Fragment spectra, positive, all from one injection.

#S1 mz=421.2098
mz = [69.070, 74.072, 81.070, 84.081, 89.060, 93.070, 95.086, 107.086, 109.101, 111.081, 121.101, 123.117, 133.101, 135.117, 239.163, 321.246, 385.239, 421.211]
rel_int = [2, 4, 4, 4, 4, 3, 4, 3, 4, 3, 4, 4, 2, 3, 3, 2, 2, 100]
Ion C23H30N2NaO4+, likely [M+Na]+ of C23H30N2O4; structure open. This ion alone may not settle the call. Retention 3.2 min.
Annotated peaks: m/z 69.070 C5H9+ | m/z 81.070 C6H9+ | m/z 84.081 C5H10N+ | m/z 93.070 C7H9+ | m/z 95.086 C7H11+ | m/z 107.086 C8H11+ | m/z 109.101 C8H13+ | m/z 111.081 C7H11O+ | m/z 123.117 C9H15+ | m/z 135.117 C10H15+ | m/z 421.211 C23H30N2NaO4+ (precursor)

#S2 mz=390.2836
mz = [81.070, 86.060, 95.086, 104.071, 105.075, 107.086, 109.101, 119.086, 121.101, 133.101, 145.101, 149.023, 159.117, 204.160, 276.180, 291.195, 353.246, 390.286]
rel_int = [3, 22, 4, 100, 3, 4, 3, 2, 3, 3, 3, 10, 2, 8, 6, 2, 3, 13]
Ion formula probably C20H40NO6+. This ion alone may not settle the call. Retention 3.3 min.
Annotated peaks: m/z 149.023 C8H5O3+ | m/z 204.160 C10H22NO3+ | m/z 276.180 C13H26NO5+ | m/z 390.286 C20H40NO6+ (precursor)

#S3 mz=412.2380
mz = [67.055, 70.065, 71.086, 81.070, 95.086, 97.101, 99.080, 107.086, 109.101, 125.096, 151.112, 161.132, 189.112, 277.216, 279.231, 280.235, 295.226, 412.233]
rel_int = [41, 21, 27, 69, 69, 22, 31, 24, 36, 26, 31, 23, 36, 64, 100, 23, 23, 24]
The ion is C18H38NO7S+. Retention 3.3 min.
Annotated peaks: m/z 67.055 C5H7+ | m/z 71.086 C5H11+ | m/z 81.070 C6H9+ | m/z 95.086 C7H11+ | m/z 97.101 C7H13+ | m/z 99.080 C6H11O+ | m/z 107.086 C8H11+ | m/z 109.101 C8H13+ | m/z 125.096 C8H13O+ | m/z 151.112 C10H15O+ | m/z 161.132 C12H17+ | m/z 189.112 C9H17O4+ | m/z 412.233 C18H38NO7S+ (precursor)

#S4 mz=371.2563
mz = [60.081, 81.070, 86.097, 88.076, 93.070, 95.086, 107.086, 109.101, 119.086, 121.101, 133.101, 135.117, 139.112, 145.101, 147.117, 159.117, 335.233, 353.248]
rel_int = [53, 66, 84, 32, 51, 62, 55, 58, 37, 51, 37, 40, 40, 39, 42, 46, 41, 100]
Losses from the precursor: H2O to 353.248. Fragments with one fitting formula: 159.117 C12H15+, 147.117 C11H15+, 145.101 C11H13+, 135.117 C10H15+, 119.086 C9H11+, 109.101 C8H13+, 107.086 C8H11+, 95.086 C7H11+, 93.070 C7H9+, 88.076 C4H10NO+, 86.097 C5H12N+, 81.070 C6H9+, 60.081 C3H10N+. No formula scored well. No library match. Retention 3.3 min.

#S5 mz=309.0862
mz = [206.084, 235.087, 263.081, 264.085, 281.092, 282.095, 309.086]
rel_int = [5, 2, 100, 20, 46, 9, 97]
[M+H]+ of C17H12N2O4, probably Flazin, O=C(O)c1cc2c([nH]c3ccccc32)c(-c2ccc(CO)o2)n1. Retention 3.2 min.
Ranked candidates for C17H12N2O4 [M+H]+: Flazin, O=C(O)c1cc2c([nH]c3ccccc32)c(-c2ccc(CO)o2)n1, p=75% | none of these, p=25%
Annotated peaks: m/z 263.081 C16H11N2O2+ (loss of CH2O2) | m/z 281.092 C16H13N2O3+ (loss of CO) | m/z 309.086 C17H13N2O4+ (precursor)

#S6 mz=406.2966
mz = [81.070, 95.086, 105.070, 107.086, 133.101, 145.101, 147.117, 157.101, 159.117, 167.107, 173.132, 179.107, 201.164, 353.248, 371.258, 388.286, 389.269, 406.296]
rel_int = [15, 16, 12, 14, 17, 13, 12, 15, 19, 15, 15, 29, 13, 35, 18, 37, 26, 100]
The ion is C24H40NO4+. A better scan would help confirm this. Retention 3.3 min.
Annotated peaks: m/z 81.070 C6H9+ | m/z 95.086 C7H11+ | m/z 105.070 C8H9+ | m/z 107.086 C8H11+ | m/z 145.101 C11H13+ | m/z 147.117 C11H15+ | m/z 157.101 C12H13+ | m/z 159.117 C12H15+ | m/z 167.107 C10H15O2+ | m/z 173.132 C13H17+ | m/z 179.107 C11H15O2+ | m/z 201.164 C15H21+ | m/z 353.248 C24H33O2+ (loss of 2 H2O + NH3) | m/z 371.258 C24H35O3+ (loss of H2O + NH3) | m/z 388.286 C24H38NO3+ (loss of H2O) | m/z 389.269 C24H37O4+ (loss of NH3) | m/z 406.296 C24H40NO4+ (precursor)

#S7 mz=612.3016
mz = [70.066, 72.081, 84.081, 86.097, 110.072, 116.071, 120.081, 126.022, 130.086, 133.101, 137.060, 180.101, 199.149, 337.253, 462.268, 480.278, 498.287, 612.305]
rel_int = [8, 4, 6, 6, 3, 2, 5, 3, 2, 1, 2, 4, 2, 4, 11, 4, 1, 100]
Fragments with one fitting formula: 120.081 C8H10N+, 116.071 C5H10NO2+, 86.097 C5H12N+, 84.081 C5H10N+, 72.081 C4H10N+, 70.066 C4H8N+. No formula scored well. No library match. Retention 3.3 min.

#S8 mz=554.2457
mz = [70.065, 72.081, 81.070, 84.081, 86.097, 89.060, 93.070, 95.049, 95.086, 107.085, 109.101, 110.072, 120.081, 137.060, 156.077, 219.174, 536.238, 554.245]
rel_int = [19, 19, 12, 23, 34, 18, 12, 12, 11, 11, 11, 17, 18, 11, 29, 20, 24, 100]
Losses from the precursor: H2O to 536.238. Fragments with one fitting formula: 120.081 C8H10N+, 109.101 C8H13+, 107.085 C8H11+, 95.086 C7H11+, 93.070 C7H9+, 89.060 C4H9O2+, 86.097 C5H12N+, 84.081 C5H10N+, 81.070 C6H9+, 72.081 C4H10N+, 70.065 C4H8N+. No formula scored well. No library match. Retention 3.2 min.

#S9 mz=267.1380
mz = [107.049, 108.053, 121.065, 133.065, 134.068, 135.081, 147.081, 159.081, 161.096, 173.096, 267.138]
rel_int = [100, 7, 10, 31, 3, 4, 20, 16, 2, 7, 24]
Ion C18H19O2+, likely [M+H]+ of C18H18O2; structure open. Retention 3.1 min.
Ranked candidates for C18H18O2 [M+H]+: 4b,5,6,10b,11,12-hexahydrochrysene-2,8-diol, Oc1ccc2c(c1)CCC1c3ccc(O)cc3CCC21, p=8% | Oc1ccc2c(c1)CCC1(C2)Cc2ccc(O)cc2C1, p=5% | Oc1ccc2c(c1)CC1(CC2)Cc2ccc(O)cc2C1, p=4% | none of these, p=83%
Annotated peaks: m/z 107.049 C7H7O+ | m/z 121.065 C8H9O+ | m/z 133.065 C9H9O+ | m/z 135.081 C9H11O+ | m/z 147.081 C10H11O+ | m/z 159.081 C11H11O+ | m/z 173.096 C12H13O+ (loss of C6H6O) | m/z 267.138 C18H19O2+ (precursor)

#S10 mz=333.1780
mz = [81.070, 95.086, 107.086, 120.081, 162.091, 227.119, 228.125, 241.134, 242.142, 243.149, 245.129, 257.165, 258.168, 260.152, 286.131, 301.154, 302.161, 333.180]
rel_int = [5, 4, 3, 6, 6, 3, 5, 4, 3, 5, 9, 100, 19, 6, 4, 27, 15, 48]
Ion formula probably C18H25N2O4+. A better scan would help confirm this. Retention 3.3 min.
Annotated peaks: m/z 81.070 C6H9+ | m/z 95.086 C7H11+ | m/z 120.081 C8H10N+ | m/z 162.091 C10H12NO+ | m/z 241.134 C15H17N2O+ (loss of C3H8O3) | m/z 243.149 C15H19N2O+ (loss of C3H6O3) | m/z 245.129 C14H17N2O2+ (loss of C4H8O2) | m/z 257.165 C16H21N2O+ (loss of C2H4O3) | m/z 301.154 C17H21N2O3+ (loss of CH4O) | m/z 302.161 C17H22N2O3+• | m/z 333.180 C18H25N2O4+ (precursor)

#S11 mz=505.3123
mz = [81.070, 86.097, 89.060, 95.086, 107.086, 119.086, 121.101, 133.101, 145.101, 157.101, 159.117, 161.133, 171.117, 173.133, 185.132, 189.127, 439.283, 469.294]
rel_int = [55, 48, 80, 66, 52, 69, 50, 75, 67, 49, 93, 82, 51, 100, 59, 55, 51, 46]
Fragments with one fitting formula: 173.133 C13H17+, 171.117 C13H15+, 161.133 C12H17+, 159.117 C12H15+, 157.101 C12H13+, 145.101 C11H13+, 119.086 C9H11+, 107.086 C8H11+, 95.086 C7H11+, 89.060 C4H9O2+, 86.097 C5H12N+, 81.070 C6H9+. Candidate ion formulas, none certain: C24H45N2O9+, score 0.16. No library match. Retention 3.3 min.

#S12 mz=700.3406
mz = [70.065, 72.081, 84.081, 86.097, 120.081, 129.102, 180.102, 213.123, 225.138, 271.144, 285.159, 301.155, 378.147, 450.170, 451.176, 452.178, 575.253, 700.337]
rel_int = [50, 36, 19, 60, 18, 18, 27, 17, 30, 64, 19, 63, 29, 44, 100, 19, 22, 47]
Fragments with one fitting formula: 120.081 C8H10N+, 86.097 C5H12N+, 84.081 C5H10N+, 72.081 C4H10N+, 70.065 C4H8N+. No formula scored well. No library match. Retention 3.2 min.

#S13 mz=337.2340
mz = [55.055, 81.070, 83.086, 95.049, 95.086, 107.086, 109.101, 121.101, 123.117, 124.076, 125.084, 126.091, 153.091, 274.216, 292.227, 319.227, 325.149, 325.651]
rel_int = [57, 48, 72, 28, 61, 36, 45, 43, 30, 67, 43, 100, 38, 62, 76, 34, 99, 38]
Fragments with one fitting formula: 123.117 C9H15+, 109.101 C8H13+, 107.086 C8H11+, 95.086 C7H11+, 83.086 C6H11+, 81.070 C6H9+, 55.055 C4H7+. No formula scored well. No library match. Retention 3.2 min.

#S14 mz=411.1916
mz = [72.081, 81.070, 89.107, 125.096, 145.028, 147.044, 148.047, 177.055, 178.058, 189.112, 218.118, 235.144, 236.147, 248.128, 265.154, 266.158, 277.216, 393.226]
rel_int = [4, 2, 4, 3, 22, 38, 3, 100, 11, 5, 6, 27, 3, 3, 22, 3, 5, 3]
[M+H]+ of C23H26N2O5, probably COc1cc(C=CC(=O)NCCCCNC(=O)C=Cc2ccc(O)cc2)ccc1O. Retention 3.1 min.
Ranked candidates for C23H26N2O5 [M+H]+: COc1cc(C=CC(=O)NCCCCNC(=O)C=Cc2ccc(O)cc2)ccc1O, p=72% | Coumaroyl feruloylputrescine, COc1cc(C=CC(=O)N(CCCCN)C(=O)C=Cc2ccc(O)cc2)ccc1O, p=4% | none of these, p=24%
Annotated peaks: m/z 72.081 C4H10N+ | m/z 89.107 C4H13N2+ | m/z 145.028 C9H5O2+ | m/z 147.044 C9H7O2+ coumaroyl acylium | m/z 177.055 C10H9O3+ feruloyl acylium | m/z 189.112 C9H17O4+ | m/z 218.118 C13H16NO2+ from *CCCCNC(=O)C=Cc1ccc(O)cc1 | m/z 235.144 C13H19N2O2+ from *NCCCCNC(=O)C=Cc1ccc(O)cc1 | m/z 265.154 C14H21N2O3+

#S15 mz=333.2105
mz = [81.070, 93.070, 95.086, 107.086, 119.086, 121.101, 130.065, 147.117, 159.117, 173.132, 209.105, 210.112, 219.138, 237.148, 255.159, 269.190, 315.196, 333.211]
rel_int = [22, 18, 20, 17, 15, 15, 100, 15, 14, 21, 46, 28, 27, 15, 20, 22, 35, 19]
Fragments with one fitting formula: 173.132 C13H17+, 159.117 C12H15+, 147.117 C11H15+, 130.065 C9H8N+, 119.086 C9H11+, 107.086 C8H11+, 95.086 C7H11+, 93.070 C7H9+, 81.070 C6H9+. No formula scored well. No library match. Retention 3.2 min.

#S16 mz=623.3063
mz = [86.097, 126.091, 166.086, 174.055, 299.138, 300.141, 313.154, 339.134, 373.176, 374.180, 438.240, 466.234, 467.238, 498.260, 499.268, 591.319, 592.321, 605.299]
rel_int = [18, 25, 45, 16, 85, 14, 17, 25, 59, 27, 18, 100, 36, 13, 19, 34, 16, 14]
Ion C33H43N4O8+, likely [M+H]+ of C33H42N4O8; structure open. Likely class: Tetrapyrroles and derivatives. A better scan would help confirm this. Retention 3.2 min.
Annotated peaks: m/z 86.097 C5H12N+ | m/z 126.091 C7H12NO+ | m/z 166.086 C9H12NO2+ | m/z 174.055 C10H8NO2+ | m/z 299.138 C17H19N2O3+ | m/z 313.154 C18H21N2O3+ | m/z 339.134 C19H19N2O4+ | m/z 373.176 C20H25N2O5+ | m/z 466.234 C26H32N3O5+ | m/z 498.260 C27H36N3O6+ | m/z 605.299 C33H41N4O7+ (loss of H2O)

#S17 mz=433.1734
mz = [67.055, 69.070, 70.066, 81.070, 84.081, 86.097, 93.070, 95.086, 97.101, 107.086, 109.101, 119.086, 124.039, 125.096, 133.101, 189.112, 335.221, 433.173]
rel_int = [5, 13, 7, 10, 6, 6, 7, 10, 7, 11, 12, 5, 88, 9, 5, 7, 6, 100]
Tentatively COc1cc(C=CC(=O)NCCCCNC(=O)C=Cc2ccc(O)cc2)ccc1O (C23H26N2O5, [M+Na]+). Likely class: Cinnamic acids and derivatives. This ion alone may not settle the call. Retention 3.1 min.
Annotated peaks: m/z 67.055 C5H7+ | m/z 69.070 C5H9+ | m/z 70.066 C4H8N+ | m/z 81.070 C6H9+ | m/z 84.081 C5H10N+ | m/z 86.097 C5H12N+ | m/z 93.070 C7H9+ | m/z 95.086 C7H11+ | m/z 97.101 C7H13+ | m/z 107.086 C8H11+ | m/z 109.101 C8H13+ | m/z 119.086 C9H11+ | m/z 124.039 C6H6NO2+ | m/z 125.096 C8H13O+ | m/z 189.112 C9H17O4+ | m/z 433.173 C23H26N2NaO5+ (precursor)

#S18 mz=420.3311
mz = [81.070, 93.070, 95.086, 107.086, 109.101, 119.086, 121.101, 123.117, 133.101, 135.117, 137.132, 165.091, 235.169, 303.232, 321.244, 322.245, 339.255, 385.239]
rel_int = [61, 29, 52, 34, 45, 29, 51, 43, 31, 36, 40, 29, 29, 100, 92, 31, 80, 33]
Fragments with one fitting formula: 137.132 C10H17+, 135.117 C10H15+, 123.117 C9H15+, 119.086 C9H11+, 109.101 C8H13+, 107.086 C8H11+, 95.086 C7H11+, 93.070 C7H9+, 81.070 C6H9+. Candidate ion formulas, none certain: C22H46NO6+, score 0.45. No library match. Retention 3.3 min.

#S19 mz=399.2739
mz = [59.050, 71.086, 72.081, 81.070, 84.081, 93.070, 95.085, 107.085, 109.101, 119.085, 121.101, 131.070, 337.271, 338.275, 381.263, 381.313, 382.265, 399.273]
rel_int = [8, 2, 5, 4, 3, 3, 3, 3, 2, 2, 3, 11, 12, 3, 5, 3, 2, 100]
Losses from the precursor: H2O to 381.263. Fragments with one fitting formula: 119.085 C9H11+, 109.101 C8H13+, 107.085 C8H11+, 95.085 C7H11+, 93.070 C7H9+, 84.081 C5H10N+, 81.070 C6H9+, 72.081 C4H10N+, 71.086 C5H11+, 59.050 C3H7O+. No formula scored well. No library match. Retention 3.3 min.

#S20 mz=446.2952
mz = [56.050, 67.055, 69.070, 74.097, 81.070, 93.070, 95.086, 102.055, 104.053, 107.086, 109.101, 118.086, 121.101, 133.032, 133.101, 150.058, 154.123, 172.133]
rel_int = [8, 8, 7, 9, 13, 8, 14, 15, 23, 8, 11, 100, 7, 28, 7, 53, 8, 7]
Ion C23H44NO5S+, likely [M+H]+ of C23H43NO5S; structure open. Likely class: Carboxylic acids and derivatives. Retention 3.4 min.
Annotated peaks: m/z 56.050 C3H6N+ | m/z 67.055 C5H7+ | m/z 69.070 C5H9+ | m/z 74.097 C4H12N+ | m/z 81.070 C6H9+ | m/z 93.070 C7H9+ | m/z 95.086 C7H11+ | m/z 102.055 C4H8NO2+ | m/z 104.053 C4H10NS+ | m/z 107.086 C8H11+ | m/z 109.101 C8H13+ | m/z 118.086 C5H12NO2+ | m/z 133.032 C5H9O2S+ | m/z 150.058 C5H12NO2S+ | m/z 154.123 C9H16NO+ | m/z 172.133 C9H18NO2+

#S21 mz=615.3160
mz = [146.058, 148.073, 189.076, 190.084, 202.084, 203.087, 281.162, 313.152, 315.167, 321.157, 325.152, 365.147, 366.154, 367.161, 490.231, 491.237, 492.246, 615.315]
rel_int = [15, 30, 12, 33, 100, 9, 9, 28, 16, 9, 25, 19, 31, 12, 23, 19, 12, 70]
Tentatively Urobilinogen, CCC1=C(C)C(Cc2[nH]c(Cc3[nH]c(CC4NC(=O)C(C)=C4CC)c(C)c3CCC(=O)O)c(CCC(=O)O)c2C)NC1=O (C33H44N4O6, [M+Na]+). Retention 3.2 min.
Ranked candidates for C33H44N4O6 [M+Na]+: Urobilinogen, CCC1=C(C)C(Cc2[nH]c(Cc3[nH]c(CC4NC(=O)C(C)=C4CC)c(C)c3CCC(=O)O)c(CCC(=O)O)c2C)NC1=O, p=64% | CCC1=C(C)C(Cc2[nH]c(Cc3[nH]c(CC4NC(=O)C(CC)=C4C)c(C)c3CCC(=O)O)c(CCC(=O)O)c2C)NC1=O, p=4% | none of these, p=32%
Annotated peaks: m/z 146.058 C7H9NNaO+ | m/z 148.073 C7H11NNaO+ | m/z 190.084 C9H13NNaO2+ | m/z 202.084 C10H13NNaO2+ | m/z 491.237 C28H36NaO6+ | m/z 615.315 C33H44N4NaO6+ (precursor)

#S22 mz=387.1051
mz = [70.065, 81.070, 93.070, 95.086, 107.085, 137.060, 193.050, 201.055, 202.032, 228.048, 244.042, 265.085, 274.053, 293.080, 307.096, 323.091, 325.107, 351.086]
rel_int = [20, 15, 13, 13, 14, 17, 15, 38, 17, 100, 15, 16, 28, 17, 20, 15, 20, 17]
Losses from the precursor: 2 H2O to 351.086, CH2O2 + H2O to 323.091. Fragments with one fitting formula: 107.085 C8H11+, 95.086 C7H11+, 93.070 C7H9+, 81.070 C6H9+, 70.065 C4H8N+. No formula scored well. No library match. Retention 3.3 min.

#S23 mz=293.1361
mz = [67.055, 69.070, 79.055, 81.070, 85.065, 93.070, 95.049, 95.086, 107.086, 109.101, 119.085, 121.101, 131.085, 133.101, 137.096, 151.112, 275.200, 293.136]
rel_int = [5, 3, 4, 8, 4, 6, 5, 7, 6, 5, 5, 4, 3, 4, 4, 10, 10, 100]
Fragments with one fitting formula: 131.085 C10H11+, 119.085 C9H11+, 109.101 C8H13+, 107.086 C8H11+, 95.086 C7H11+, 93.070 C7H9+, 81.070 C6H9+, 79.055 C6H7+, 69.070 C5H9+, 67.055 C5H7+. No formula scored well. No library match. Retention 3.2 min.

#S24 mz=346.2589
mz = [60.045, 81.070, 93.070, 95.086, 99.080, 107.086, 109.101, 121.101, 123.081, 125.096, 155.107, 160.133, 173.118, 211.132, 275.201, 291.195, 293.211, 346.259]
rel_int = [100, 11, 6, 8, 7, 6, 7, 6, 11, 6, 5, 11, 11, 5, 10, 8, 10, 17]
Ion formula probably C18H36NO5+. Retention 3.2 min.
Annotated peaks: m/z 60.045 C2H6NO+ | m/z 81.070 C6H9+ | m/z 93.070 C7H9+ | m/z 95.086 C7H11+ | m/z 99.080 C6H11O+ | m/z 107.086 C8H11+ | m/z 109.101 C8H13+ | m/z 123.081 C8H11O+ | m/z 125.096 C8H13O+ | m/z 155.107 C9H15O2+ | m/z 160.133 C8H18NO2+ | m/z 173.118 C9H17O3+ | m/z 275.201 C18H27O2+ (loss of H9NO3) | m/z 293.211 C18H29O3+ (loss of 2 H2O + NH3) | m/z 346.259 C18H36NO5+ (precursor)

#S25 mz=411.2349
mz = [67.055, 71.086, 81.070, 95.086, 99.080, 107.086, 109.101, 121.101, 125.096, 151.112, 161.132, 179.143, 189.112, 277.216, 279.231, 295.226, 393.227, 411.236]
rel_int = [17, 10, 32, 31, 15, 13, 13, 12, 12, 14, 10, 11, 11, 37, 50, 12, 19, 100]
Losses from the precursor: H2O to 393.227. Fragments with one fitting formula: 161.132 C12H17+, 109.101 C8H13+, 107.086 C8H11+, 95.086 C7H11+, 81.070 C6H9+, 71.086 C5H11+, 67.055 C5H7+. No formula scored well. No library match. Retention 3.3 min.

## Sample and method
Source: Mus musculus
MS platform: Q Exactive
Preparation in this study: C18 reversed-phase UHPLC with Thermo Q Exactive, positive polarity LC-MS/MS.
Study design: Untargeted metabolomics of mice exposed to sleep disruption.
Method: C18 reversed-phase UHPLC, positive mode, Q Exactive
Strain: C57BL/6N
Treatment: sleep disruption (group not specified)
Title: ONR MouseStudy
MassIVE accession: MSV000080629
